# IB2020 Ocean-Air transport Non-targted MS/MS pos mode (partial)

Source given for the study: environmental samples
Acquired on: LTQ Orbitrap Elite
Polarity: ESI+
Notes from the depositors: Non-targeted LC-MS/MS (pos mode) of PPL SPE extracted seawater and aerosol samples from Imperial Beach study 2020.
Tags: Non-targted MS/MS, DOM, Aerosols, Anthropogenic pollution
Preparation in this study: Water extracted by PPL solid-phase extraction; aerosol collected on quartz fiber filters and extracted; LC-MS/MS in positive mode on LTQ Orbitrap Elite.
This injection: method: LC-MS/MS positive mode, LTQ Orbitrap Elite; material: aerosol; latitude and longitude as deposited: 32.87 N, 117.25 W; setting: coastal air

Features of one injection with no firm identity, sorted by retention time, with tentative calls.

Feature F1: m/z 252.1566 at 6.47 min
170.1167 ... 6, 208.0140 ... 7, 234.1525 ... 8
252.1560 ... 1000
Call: Composition C12H23NNaO3+; not identified further. Another ion of the same compound would help confirm this.

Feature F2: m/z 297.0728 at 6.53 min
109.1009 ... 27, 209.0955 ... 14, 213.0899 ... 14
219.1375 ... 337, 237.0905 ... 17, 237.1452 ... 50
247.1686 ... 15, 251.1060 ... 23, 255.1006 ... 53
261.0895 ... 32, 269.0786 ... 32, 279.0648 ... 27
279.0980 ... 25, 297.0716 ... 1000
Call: Composition C15H14NaO5+; not identified further. Another ion of the same compound would help confirm this.

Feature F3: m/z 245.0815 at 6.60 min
83.0487 ... 181 [C5H7O+], 133.0280 ... 182 [C8H5O2+], 151.0388 ... 21
161.0229 ... 377 [C9H5O3+ (C5H8O lost)], 163.0385 ... 26, 175.0389 ... 22
179.0331 ... 23, 189.0177 ... 350, 189.1119 ... 23
199.0749 ... 22, 203.0698 ... 48 [C12H11O3+ (C2H2O lost)], 207.0283 ... 1000
227.0696 ... 24, 245.0797 ... 797 [C14H13O4+ precursor]
Call: C14H13O4+; most likely C14H12O4 as [M+H]+. No structure assigned. Class: Coumarins and derivatives.
Candidates for C14H12O4 [M+H]+, with the chance of each: 0.12 CC1(C)CC(=O)c2c(ccc3ccc(=O)oc23)O1 (in silico); 0.06 Graveolone, CC1(C)CC(=O)c2cc3ccc(=O)oc3cc2O1; 0.04 2,2-dimethyl-3H-pyrano[2,3-f]chromene-4,8-dione, CC1(C)CC(=O)c2ccc3oc(=O)ccc3c2O1; 0.78 none of these

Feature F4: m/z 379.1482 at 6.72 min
115.0750 ... 249 [C6H11O2+], 146.9814 ... 146 [C2H5NaO4P+], 164.9920 ... 42 [C2H7NaO5P+]
203.0439 ... 28, 265.0805 ... 1000 [C8H19NaO6P+]
Call: C14H29NaO8P+; most likely C14H29O8P as [M+Na]+. No structure assigned.

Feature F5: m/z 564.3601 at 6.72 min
87.0441 ... 29 [C4H7O2+], 89.0593 ... 71, 96.0806 ... 18 [C6H10N+]
133.0859 ... 67, 139.1648 ... 17, 177.0668 ... 34
198.0635 ... 19, 245.1382 ... 23 [C12H21O5+], 250.1104 ... 19
300.8461 ... 17, 363.2236 ... 236 [C18H32N2NaO4+], 377.2400 ... 235 [C19H34N2NaO4+]
504.7597 ... 17, 564.3622 ... 1000 [C28H51N3NaO7+ precursor]
Call: C28H51N3NaO7+; most likely C28H51N3O7 as [M+Na]+. No structure assigned. A better scan would help confirm this.

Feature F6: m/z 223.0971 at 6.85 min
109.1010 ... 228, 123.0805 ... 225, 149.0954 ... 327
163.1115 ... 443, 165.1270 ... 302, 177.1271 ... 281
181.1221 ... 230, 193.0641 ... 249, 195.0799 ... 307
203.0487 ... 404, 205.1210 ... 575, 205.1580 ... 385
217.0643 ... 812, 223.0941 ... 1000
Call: C12H15O4+; most likely C12H14O4 as [M+H]+. No structure assigned.

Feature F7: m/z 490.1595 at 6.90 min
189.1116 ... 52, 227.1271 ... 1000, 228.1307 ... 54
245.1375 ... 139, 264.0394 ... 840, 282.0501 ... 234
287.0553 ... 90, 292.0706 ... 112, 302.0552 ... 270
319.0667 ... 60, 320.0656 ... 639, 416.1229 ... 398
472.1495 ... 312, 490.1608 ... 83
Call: Ranked ion formulas (unconfirmed): C26H24N3O7+, score 0.78. The first would be C26H23N3O7 as [M+H]+. Assuming C26H24N3O7+: peaks explained: 472.1495 C26H22N3O6+, 416.1229 C23H18N3O5+, 320.0656 C17H10N3O4+, 292.0706 C16H10N3O3+, 282.0501 C14H8N3O4+. Neutral losses: H2O to 472.1495.

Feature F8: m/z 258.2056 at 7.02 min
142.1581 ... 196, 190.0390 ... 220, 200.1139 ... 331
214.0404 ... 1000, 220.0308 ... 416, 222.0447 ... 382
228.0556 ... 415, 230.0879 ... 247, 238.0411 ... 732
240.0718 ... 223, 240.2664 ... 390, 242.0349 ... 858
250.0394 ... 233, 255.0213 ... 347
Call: Tentative composition C14H28NO3+. Another ion of the same compound would help confirm this.

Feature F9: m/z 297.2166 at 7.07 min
138.1272 ... 36 [C9H16N+], 142.0861 ... 21 [C7H12NO2+], 150.1274 ... 8 [C10H16N+]
154.1219 ... 11 [C9H16NO+], 168.1378 ... 15 [C10H18NO+], 239.0701 ... 21
253.0851 ... 9, 255.1009 ... 14, 267.2059 ... 81 [C15H27N2O2+ (CH2O lost)]
269.2225 ... 9 [C15H29N2O2+ (CO lost)], 270.1098 ... 12, 279.0999 ... 10
279.2074 ... 17, 297.2160 ... 1000 [C16H29N2O3+ precursor]
Call: C16H29N2O3+; most likely C16H28N2O3 as [M+H]+. No structure assigned.

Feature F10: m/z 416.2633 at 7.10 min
89.0592 ... 57 [C4H9O2+], 125.0954 ... 101 [C8H13O+], 154.1225 ... 55 [C9H16NO+]
155.1059 ... 41 [C9H15O2+], 171.1010 ... 85 [C9H15O3+], 172.1326 ... 74 [C9H18NO2+]
173.1160 ... 45 [C9H17O3+], 189.1119 ... 295 [C9H17O4+], 213.1106 ... 44 [C11H17O4+]
227.1270 ... 354 [C12H19O4+], 231.1219 ... 117 [C11H19O5+], 245.1376 ... 1000 [C12H21O5+]
246.1697 ... 61 [C12H24NO4+], 259.1527 ... 57 [C13H23O5+]
Call: Tentative composition C21H38NO7+.

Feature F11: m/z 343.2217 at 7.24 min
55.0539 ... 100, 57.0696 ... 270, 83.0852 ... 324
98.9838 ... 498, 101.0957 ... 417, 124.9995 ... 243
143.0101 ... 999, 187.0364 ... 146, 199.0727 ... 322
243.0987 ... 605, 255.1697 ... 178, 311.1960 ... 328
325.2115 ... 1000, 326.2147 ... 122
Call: Composition C17H31N2O5+; not identified further. A better scan would help confirm this.

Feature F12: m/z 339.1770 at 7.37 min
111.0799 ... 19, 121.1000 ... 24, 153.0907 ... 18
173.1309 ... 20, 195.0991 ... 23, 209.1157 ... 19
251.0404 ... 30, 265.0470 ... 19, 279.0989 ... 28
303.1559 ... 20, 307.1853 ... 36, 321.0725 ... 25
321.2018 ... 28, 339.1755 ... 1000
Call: Tentative composition C16H28NaO6+. A better scan would help confirm this.

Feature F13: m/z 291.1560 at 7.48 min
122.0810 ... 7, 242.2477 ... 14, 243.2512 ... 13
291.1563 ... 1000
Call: Composition C15H24NaO4+; not identified further. Another ion of the same compound would help confirm this.

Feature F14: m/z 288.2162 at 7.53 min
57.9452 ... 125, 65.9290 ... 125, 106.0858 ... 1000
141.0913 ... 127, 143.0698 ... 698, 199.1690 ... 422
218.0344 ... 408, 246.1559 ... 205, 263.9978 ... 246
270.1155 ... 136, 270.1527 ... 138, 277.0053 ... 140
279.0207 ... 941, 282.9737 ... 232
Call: Composition C15H30NO4+; not identified further.

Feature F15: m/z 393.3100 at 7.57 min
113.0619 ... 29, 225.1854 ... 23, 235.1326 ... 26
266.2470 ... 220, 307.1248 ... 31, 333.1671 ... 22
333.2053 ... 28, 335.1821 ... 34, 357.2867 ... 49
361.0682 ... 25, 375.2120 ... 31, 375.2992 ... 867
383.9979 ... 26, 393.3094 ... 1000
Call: Ranked ion formulas (unconfirmed): C23H41N2O3+, score 0.93. The first would be C23H40N2O3 as [M+H]+. Assuming C23H41N2O3+: assigned ions: 375.2992 C23H39N2O2+, 266.2470 C17H32NO+. Neutral losses: H2O to 375.2992.

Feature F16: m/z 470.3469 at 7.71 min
58.0630 ... 49, 58.0659 ... 100 [C3H8N+], 59.0499 ... 24
87.0438 ... 81 [C4H7O2+], 97.0649 ... 21, 117.0907 ... 43 [C6H13O2+]
123.1164 ... 133 [C9H15+], 140.1431 ... 1000 [C9H18N+], 203.1271 ... 27
299.1836 ... 33, 438.3203 ... 481 [C25H44NO5+ (CH4O lost)], 470.3466 ... 704 [C26H48NO6+ precursor]
Call: Tentative composition C26H48NO6+.

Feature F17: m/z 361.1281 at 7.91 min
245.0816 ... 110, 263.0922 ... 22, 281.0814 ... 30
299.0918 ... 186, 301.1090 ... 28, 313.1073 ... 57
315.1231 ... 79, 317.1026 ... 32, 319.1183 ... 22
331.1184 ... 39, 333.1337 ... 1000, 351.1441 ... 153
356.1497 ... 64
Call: Ranked ion formulas (unconfirmed): C20H17N4O3+, score 0.23. Neutral losses: CO to 333.1337.

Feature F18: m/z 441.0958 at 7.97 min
269.0797 ... 39, 337.0862 ... 23, 341.0433 ... 53
361.0855 ... 96 [C25H13O3+ (CH4O4 lost)], 377.0798 ... 84 [C25H13O4+ (CH2O2 + H2O lost)], 379.0962 ... 70 [C25H15O4+ (CH2O3 lost)]
381.0748 ... 73 [C24H13O5+ (C2H4O2 lost)], 395.0903 ... 128 [C25H15O5+ (CH2O2 lost)], 397.1066 ... 39
405.0746 ... 497, 418.1059 ... 31, 423.0853 ... 1000 [C26H15O6+ (H2O lost)]
436.1176 ... 26, 441.0924 ... 47 [C26H17O7+ precursor]
Call: Tentative composition C26H17O7+. Another ion of the same compound would help confirm this.

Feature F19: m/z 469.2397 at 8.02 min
89.0596 ... 13 [C4H9O2+], 101.0593 ... 54 [C5H9O2+], 133.0858 ... 15 [C6H13O3+]
189.1116 ... 30 [C9H17O4+], 211.0935 ... 102 [C9H16NaO4+], 225.1093 ... 252 [C10H18NaO4+]
245.1375 ... 46 [C12H21O5+], 259.1527 ... 29 [C13H23O5+], 267.1198 ... 176 [C12H20NaO5+]
281.1352 ... 139 [C13H22NaO5+], 299.0051 ... 22, 369.0837 ... 31
387.0977 ... 38, 469.2396 ... 1000 [C22H38NaO9+ precursor]
Call: Tentative composition C22H38NaO9+.

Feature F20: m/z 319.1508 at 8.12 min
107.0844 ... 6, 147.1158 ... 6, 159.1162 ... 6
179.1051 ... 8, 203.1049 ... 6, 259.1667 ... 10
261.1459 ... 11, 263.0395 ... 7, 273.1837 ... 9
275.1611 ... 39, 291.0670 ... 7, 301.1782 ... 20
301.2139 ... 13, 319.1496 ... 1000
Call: Composition C16H24NaO5+; not identified further.

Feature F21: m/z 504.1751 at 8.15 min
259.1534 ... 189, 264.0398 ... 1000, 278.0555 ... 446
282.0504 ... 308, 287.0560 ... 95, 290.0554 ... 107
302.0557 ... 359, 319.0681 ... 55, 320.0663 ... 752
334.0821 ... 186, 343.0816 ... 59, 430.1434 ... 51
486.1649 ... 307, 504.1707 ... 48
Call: Ranked ion formulas (unconfirmed): C27H26N3O7+, score 0.76. The first would be C27H25N3O7 as [M+H]+. Assuming C27H26N3O7+: peaks explained: 486.1649 C27H24N3O6+, 334.0821 C18H12N3O4+, 320.0663 C17H10N3O4+, 282.0504 C14H8N3O4+, 278.0555 C15H8N3O3+. Neutral losses: H2O to 486.1649.

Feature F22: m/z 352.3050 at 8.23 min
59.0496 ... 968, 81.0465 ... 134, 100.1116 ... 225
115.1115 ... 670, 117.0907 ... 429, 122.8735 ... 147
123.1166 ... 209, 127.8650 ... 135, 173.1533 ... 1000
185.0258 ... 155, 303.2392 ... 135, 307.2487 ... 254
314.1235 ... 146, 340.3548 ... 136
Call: Fragments with one fitting formula: 123.1166 C9H15+, 117.0907 C6H13O2+, 115.1115 C7H15O+, 100.1116 C6H14N+.

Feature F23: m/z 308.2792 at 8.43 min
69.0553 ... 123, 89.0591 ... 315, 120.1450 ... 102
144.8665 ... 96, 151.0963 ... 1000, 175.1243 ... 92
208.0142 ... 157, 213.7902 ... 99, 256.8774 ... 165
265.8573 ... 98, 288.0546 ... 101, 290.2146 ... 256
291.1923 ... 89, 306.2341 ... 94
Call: Fragments with one fitting formula: 151.0963 C6H15O4+, 89.0591 C4H9O2+. Commonly read as 89.0591 (polyethylene glycol unit), though other structures fit.

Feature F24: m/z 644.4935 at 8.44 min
59.0467 ... 119, 59.0496 ... 687 [C3H7O+], 87.0438 ... 93 [C4H7O2+]
97.0643 ... 83 [C6H9O+], 99.0801 ... 104 [C6H11O+], 115.0747 ... 233 [C6H11O2+]
117.0907 ... 1000 [C6H13O2+], 131.0695 ... 90 [C6H11O3+], 133.0851 ... 90 [C6H13O3+]
157.1219 ... 84 [C9H17O2+], 175.1326 ... 281 [C9H19O3+], 233.1738 ... 122 [C12H25O4+]
243.0676 ... 54, 549.2724 ... 55
Call: [M+NH4]+ of C32H66O11; best candidate, uncertain: CCOC(C)COC(C)COC(C)COC(C)COC(C)COC(C)COC(C)COC(C)COC(C)COC(C)CO. Class: Organooxygen compounds. A better scan would help confirm this.
Candidates for C32H66O11 [M+NH4]+, with the chance of each: 0.58 CCOC(C)COC(C)COC(C)COC(C)COC(C)COC(C)COC(C)COC(C)COC(C)COC(C)CO; 0.42 none of these

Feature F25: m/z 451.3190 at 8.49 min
109.1004 ... 36, 210.1484 ... 36, 223.0937 ... 39
225.1594 ... 37, 239.1380 ... 38, 264.1924 ... 73
268.2628 ... 1000 [C17H34NO+], 291.1544 ... 32, 337.2096 ... 43
365.0446 ... 104, 393.0397 ... 109, 407.2894 ... 32
428.1223 ... 84, 446.1408 ... 62
Call: Tentative composition C22H47N2O5S+.
Candidates for C22H46N2O5S [M+H]+, with the chance of each: 0.21 CCCCCCCCCCCCCC(=O)NCCC[N+](C)(C)CC(O)CS(=O)(=O)[O-]; 0.79 none of these

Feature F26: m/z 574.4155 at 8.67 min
69.9887 ... 50, 87.0437 ... 1000 [C4H7O2+], 89.0592 ... 568 [C4H9O2+]
97.0447 ... 59, 103.0743 ... 68 [C5H11O2+], 131.0701 ... 344 [C6H11O3+]
133.0856 ... 417 [C6H13O3+], 150.0788 ... 54, 166.8916 ... 59
167.9224 ... 75, 175.0952 ... 209 [C8H15O4+], 177.1106 ... 131 [C8H17O4+]
236.9747 ... 55, 532.0544 ... 58
Call: Tentative composition C27H60NO11+.
Candidates for C27H56O11 [M+NH4]+, with the chance of each: 0.16 CCCCCCCOCCOCCOCCOCCOCCOCCOCCOCCOCCOCCO; 0.84 none of these

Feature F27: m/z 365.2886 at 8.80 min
57.0696 ... 72 [C4H9+], 59.0488 ... 1000 [C3H7O+], 115.1062 ... 62
115.1145 ... 150, 117.0854 ... 70, 117.0938 ... 171
173.1343 ... 23, 173.1566 ... 233, 347.2583 ... 23
Call: Composition C19H41O6+; not identified further. A better scan would help confirm this.
Candidates for C19H40O6 [M+H]+, with the chance of each: 0.23 5,8,11,14-tetramethyl-4,7,10,13,16-pentaoxaicosan-2-ol, CCCCOCC(C)OCC(C)OCC(C)OCC(C)OCC(C)O; 0.05 CCCCOC(C)COC(C)COC(C)COC(C)COC(C)CO; 0.03 COC(C)COC(C)COCCCCCCOCC(C)OCC(C)O; 0.69 none of these

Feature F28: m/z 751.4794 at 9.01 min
234.2113 ... 11, 278.1341 ... 11, 287.1465 ... 32 [C12H24NaO6+]
345.1882 ... 50 [C15H30NaO7+], 403.2279 ... 45 [C18H36NaO8+], 461.2693 ... 16 [C21H42NaO9+]
499.7028 ... 11, 519.3130 ... 15 [C24H48NaO10+], 533.8622 ... 11
598.2818 ... 11, 679.4572 ... 121 [C33H68NaO12+ (C3H4O2 lost)], 680.4532 ... 21
713.1183 ... 11, 751.4796 ... 1000 [C36H72NaO14+ precursor]
Call: C36H72NaO14+; most likely C36H72O14 as [M+Na]+. No structure assigned. Another ion of the same compound would help confirm this.

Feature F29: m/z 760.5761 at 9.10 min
57.0340 ... 53 [C3H5O+], 59.0466 ... 143, 59.0495 ... 910 [C3H7O+]
87.0436 ... 37, 99.0797 ... 82 [C6H11O+], 101.0958 ... 57 [C6H13O+]
115.0749 ... 151 [C6H11O2+], 117.0905 ... 1000 [C6H13O2+], 131.0701 ... 90 [C6H11O3+]
135.1014 ... 35, 157.1208 ... 30, 175.1324 ... 238 [C9H19O3+]
184.0734 ... 37, 233.1734 ... 82 [C12H25O4+]
Call: Tentative composition C38H82NO13+. This spectrum alone may not be enough to confirm it.
Candidates for C38H78O13 [M+NH4]+, with the chance of each: 0.22 CCCCCCCCCCCCCCOCCOCCOCCOCCOCCOCCOCCOCCOCCOCCOCCOCCO; 0.78 none of these
